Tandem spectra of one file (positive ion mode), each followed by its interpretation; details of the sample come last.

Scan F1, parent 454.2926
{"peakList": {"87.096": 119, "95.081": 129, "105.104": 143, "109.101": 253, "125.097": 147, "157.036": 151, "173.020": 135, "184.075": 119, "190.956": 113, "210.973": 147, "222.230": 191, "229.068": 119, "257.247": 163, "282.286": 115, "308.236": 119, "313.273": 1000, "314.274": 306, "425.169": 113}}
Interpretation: Neutral losses: C2H8NO4P to 313.273, C6H10O4 to 308.236. Assigned ions: 313.273 C19H37O3+, 257.247 C16H33O2+, 109.101 C8H13+. Ion formula probably C21H45NO7P+. Class: Glycerophospholipids. (p = 0.78). RT 6.6 min.

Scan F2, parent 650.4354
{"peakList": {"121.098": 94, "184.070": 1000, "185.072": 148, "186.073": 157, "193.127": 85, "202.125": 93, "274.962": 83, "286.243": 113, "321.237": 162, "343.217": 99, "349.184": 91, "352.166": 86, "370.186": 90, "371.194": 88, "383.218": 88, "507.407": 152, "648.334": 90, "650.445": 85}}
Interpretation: Ion formula probably C33H65NO9P+. This scan alone may not settle the call. RT 7.8 min.

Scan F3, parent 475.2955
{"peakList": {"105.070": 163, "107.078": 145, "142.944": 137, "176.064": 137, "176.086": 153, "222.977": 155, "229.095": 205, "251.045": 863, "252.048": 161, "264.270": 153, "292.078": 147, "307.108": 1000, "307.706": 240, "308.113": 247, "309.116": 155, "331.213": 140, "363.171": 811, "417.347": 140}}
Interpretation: Ion formula probably C28H44O4P+. This scan alone may not settle the call. RT 8.3 min.

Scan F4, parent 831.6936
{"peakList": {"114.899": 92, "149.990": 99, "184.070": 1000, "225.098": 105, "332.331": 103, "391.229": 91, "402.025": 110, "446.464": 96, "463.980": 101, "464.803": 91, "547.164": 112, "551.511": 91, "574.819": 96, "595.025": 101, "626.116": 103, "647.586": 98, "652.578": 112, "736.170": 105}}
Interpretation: Assigned ions: 652.578 C40H79NO3P+, 332.331 C23H42N+, 225.098 C7H18N2O4P+. Ion formula probably C47H96N2O7P+. RT 6.4 min.

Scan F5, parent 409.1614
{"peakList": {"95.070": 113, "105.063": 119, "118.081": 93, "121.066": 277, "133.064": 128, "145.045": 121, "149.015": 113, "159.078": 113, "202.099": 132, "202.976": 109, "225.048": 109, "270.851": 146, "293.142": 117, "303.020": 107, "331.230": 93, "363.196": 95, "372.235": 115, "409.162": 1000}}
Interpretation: Main product ions: 159.078 C9H12NaO+, 133.064 C9H9O+, 121.066 C8H9O+. Ion formula probably C22H26NaO6+. RT 5.6 min.

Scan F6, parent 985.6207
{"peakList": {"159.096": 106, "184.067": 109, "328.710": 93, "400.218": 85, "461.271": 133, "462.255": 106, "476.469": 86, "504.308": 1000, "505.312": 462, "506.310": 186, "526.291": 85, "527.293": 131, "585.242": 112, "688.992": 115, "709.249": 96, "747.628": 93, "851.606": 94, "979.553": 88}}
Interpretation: Ion formula probably C46H96N2NaO14P2+. This scan alone may not settle the call. (p = 0.77). RT 7.3 min.

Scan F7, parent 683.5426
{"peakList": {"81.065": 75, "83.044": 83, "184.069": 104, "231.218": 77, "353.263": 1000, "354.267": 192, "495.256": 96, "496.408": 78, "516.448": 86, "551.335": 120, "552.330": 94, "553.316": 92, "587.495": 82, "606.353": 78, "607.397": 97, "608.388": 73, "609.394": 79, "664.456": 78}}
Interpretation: Composition C38H76NaO8+; not identified further. This scan alone may not settle the call. (p = 0.93). RT 8.4 min.

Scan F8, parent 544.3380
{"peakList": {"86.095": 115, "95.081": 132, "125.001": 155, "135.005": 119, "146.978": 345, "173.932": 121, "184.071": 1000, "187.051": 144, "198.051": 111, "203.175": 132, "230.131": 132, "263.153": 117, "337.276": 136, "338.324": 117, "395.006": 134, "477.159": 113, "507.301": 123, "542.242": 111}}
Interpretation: Main product ions: 187.051 C8H12O3P+, 86.095 C5H12N+. Ion formula probably C28H51NO7P+. Class: Glycerophospholipids. (p = 0.80). RT 6.5 min.

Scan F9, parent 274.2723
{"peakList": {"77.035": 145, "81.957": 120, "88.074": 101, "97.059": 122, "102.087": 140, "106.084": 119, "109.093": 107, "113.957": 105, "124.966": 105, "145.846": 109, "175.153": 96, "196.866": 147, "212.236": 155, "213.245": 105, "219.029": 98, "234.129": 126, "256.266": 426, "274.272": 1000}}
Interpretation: Ion formula probably C16H36NO2+. This scan alone may not settle the call. Some main peaks are unassigned, so the spectrum may be mixed. RT 5.6 min.

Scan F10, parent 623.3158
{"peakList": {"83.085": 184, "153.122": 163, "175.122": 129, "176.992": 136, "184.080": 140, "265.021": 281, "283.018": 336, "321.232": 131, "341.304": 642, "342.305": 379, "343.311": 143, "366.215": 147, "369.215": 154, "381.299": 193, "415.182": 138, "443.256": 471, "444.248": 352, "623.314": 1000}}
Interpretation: Fragments: 341.304 C21H41O3+, 83.085 C6H11+. Tentatively the lipid LPI 18:0 (C27H53O12P, [M+Na]+). (p = 0.58). RT 7.1 min.

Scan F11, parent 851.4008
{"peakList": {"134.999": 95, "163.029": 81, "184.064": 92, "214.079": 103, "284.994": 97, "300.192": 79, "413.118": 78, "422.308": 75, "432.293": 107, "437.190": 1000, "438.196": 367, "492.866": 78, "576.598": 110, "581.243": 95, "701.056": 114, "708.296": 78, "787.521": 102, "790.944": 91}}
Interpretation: Ion formula probably C48H60NaO12+. This scan alone may not settle the call. (p = 0.77). RT 6.0 min.
Candidates for C24H30O6 [2M+Na]+, with the chance of each: 30% Eplerenone, COC(=O)C1CC2=CC(=O)CCC2(C)C23OC2CC2(C)C(CCC24CCC(=O)O4)C13 | 70% something else

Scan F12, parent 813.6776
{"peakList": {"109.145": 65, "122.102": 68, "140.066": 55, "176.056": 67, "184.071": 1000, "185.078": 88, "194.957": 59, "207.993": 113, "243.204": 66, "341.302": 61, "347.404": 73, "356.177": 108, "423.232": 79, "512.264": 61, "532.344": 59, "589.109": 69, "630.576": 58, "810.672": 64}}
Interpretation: Composition C47H94N2O6P+; not identified further. This scan alone may not settle the call. (p = 0.91). RT 7.0 min.

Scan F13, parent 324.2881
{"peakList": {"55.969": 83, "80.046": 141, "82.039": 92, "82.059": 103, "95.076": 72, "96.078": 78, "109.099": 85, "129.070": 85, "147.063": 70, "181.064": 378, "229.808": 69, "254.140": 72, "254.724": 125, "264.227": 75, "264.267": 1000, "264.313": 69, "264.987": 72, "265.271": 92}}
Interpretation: Neutral losses: C2H4O2 to 264.267. Composition C20H38NO2+; not identified further. This scan alone may not settle the call. (p = 0.92). RT 7.4 min.

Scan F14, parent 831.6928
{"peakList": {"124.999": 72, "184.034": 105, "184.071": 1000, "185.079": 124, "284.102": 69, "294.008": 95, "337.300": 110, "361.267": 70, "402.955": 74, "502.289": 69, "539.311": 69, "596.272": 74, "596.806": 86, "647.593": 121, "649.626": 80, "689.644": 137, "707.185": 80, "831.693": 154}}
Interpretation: Likely formula C47H92NO7P ([M+NH4]+, ion C47H96N2O7P+). (p = 0.74). RT 6.9 min.

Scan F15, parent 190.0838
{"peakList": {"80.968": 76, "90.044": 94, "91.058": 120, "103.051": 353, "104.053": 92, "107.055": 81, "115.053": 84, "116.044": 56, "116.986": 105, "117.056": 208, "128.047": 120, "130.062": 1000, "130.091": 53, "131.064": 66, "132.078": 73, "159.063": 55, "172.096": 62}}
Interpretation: Neutral losses: C2H4O2 to 130.062. Ion formula probably C9H13NNaO2+. (p = 0.62). RT 4.5 min.

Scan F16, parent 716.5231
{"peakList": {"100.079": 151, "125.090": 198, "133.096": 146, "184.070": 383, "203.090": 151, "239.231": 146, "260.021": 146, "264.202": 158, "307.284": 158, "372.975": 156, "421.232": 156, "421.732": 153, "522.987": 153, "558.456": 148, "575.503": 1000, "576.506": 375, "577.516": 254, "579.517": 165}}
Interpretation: Neutral losses: C2H8NO4P to 575.503. Ion formula probably C39H75NO8P+. RT 7.2 min.

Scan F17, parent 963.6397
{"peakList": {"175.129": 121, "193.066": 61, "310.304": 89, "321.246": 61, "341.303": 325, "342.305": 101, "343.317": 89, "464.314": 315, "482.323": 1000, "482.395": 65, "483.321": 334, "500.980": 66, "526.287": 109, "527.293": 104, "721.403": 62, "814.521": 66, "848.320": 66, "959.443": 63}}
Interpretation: Ion formula probably C46H97N2O14P2+. This scan alone may not settle the call. (p = 0.66). RT 7.3 min.

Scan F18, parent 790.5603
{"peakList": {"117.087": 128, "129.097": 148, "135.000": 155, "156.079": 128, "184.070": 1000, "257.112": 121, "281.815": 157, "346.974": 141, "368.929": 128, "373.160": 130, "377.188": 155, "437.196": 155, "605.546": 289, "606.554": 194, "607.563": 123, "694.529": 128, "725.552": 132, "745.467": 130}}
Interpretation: Ion formula probably C42H81NO10P+. RT 6.3 min.

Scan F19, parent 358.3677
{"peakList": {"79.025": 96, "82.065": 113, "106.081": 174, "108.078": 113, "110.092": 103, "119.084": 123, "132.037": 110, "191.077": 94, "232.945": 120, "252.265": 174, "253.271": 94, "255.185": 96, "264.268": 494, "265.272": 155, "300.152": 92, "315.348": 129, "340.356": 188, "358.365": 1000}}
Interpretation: Neutral losses: H2O to 340.356. Ion formula probably C22H48NO2+. Some main peaks are unassigned, so the spectrum may be mixed. RT 7.7 min.

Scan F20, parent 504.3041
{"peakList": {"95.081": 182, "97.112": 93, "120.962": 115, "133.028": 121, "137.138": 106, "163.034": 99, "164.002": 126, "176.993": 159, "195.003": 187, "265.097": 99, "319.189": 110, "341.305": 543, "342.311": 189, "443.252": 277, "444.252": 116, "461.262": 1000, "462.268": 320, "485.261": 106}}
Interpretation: Likely the lipid LPE 18:0 (C23H48NO7P, [M+Na]+). (p = 0.81). RT 7.3 min.

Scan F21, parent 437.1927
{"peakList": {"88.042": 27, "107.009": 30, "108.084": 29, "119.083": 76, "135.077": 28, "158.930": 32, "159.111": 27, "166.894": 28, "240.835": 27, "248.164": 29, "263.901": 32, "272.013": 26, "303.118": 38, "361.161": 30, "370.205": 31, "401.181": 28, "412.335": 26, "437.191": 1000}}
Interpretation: Ion formula probably C24H30NaO6+. RT 6.1 min.

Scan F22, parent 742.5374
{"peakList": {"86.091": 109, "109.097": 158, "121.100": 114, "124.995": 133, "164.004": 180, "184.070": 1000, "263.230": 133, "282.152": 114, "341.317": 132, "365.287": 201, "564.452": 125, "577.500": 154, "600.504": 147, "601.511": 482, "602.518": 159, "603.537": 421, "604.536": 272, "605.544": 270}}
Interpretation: Ion formula probably C41H77NO8P+. RT 8.0 min.

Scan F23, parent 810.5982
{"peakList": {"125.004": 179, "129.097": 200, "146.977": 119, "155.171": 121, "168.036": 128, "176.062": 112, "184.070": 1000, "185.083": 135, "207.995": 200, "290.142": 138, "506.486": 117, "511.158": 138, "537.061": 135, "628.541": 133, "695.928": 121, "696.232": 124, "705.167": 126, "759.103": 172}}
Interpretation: Ion formula probably C46H85NO8P+. RT 6.6 min.

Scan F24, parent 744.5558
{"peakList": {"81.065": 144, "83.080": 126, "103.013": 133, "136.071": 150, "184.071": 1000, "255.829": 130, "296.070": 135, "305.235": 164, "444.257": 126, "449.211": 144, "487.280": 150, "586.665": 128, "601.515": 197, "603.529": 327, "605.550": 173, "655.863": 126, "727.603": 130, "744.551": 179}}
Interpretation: Fragment formulas: 605.550 C39H73O4+, 601.515 C39H69O4+, 487.280 C25H44O7P+. Ion formula probably C41H79NO8P+. Some main peaks are unassigned, so the spectrum may be mixed. RT 7.3 min.

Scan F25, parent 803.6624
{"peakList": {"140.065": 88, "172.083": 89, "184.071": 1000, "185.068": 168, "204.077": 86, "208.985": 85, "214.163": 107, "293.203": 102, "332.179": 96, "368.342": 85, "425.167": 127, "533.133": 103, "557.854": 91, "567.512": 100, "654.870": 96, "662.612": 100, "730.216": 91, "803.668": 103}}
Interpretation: Assigned ions: 208.985 C5H6O7P+, 204.077 C8H15NO3P+, 185.068 C4H14N2O4P+. Ion formula probably C45H92N2O7P+. RT 7.0 min.

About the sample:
Organism listed for the study: Homo sapiens
MS platform: maXis
Preparation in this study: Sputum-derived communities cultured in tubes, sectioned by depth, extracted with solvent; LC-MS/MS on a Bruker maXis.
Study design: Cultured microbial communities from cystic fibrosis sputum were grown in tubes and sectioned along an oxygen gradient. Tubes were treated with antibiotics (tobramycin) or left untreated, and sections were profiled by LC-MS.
Run details: material: sputum culture section
Dataset: 3D WinCF Tubes
Keywords: cystic fibrosis
